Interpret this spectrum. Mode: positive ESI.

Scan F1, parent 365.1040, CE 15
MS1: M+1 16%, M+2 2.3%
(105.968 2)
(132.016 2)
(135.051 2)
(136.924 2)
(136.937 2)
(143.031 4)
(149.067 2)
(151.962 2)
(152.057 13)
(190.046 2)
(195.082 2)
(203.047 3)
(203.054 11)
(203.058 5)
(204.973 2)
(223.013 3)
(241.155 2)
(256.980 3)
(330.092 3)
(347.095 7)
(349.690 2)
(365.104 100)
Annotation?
Ion formula C12H22NaO11+; adduct and structure open. Possibly formed in the source. RT = 1.7 min

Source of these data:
Instrument: Waters SYNAPT G2-S
